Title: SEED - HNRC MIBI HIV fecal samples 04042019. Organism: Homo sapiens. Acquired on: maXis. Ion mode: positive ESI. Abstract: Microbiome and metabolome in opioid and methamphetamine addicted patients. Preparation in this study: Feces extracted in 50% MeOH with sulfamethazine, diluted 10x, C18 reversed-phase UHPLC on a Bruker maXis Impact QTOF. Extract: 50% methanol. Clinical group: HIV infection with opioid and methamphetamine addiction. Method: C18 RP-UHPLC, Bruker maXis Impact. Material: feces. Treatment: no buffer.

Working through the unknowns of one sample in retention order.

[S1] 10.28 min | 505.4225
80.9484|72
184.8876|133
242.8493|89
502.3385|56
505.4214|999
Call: Ion formula C30H58NaO4+; adduct and structure open. Another ion of the same compound would help confirm this.

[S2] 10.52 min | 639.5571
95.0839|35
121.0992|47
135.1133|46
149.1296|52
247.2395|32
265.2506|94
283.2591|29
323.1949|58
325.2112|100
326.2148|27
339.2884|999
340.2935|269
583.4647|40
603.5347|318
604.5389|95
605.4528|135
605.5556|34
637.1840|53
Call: Losses from the precursor: 2 H2O to 603.5347. Tentative composition C39H75O6+.

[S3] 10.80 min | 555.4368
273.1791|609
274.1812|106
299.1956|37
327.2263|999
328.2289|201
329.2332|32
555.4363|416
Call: Tentative composition C34H60NaO4+. Another ion of the same compound would help confirm this.

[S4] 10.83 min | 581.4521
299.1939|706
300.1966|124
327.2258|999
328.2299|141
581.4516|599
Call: Likely formula C36H62O4 ([M+Na]+, ion C36H62NaO4+).
Candidates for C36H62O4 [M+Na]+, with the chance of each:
CCCCCC=CCC=CCC=CCC=CCCCC(=O)OC(CCCCCCCCCCCCC)CC(=O)O (8%)
CCCCCC=CCC=CCC=CCC=CCCCC(=O)OC(CCCCCCCCCCCCCC)C(=O)O (7%)
CCCCCC=CCC=CCC=CCC=CCCCC(=O)OC(CCCCCCCC)CCCCCCC(=O)O (6%)
CCCCCC=CCC=CCC=CCC=CCCCC(=O)OC(CCCCCCCCC)CCCCCC(=O)O (5%)
CCCCCC=CCC=CCC=CCC=CCCCC(=O)OC(CCCCC)CCCCCCCCCC(=O)O (5%)
none of these (69%)

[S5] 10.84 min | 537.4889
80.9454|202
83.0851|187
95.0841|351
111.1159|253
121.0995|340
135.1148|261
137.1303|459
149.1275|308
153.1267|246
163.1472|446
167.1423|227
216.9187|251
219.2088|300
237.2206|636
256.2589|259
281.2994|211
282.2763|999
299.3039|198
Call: Tentative composition C34H65O4+. Class: Fatty Acyls.
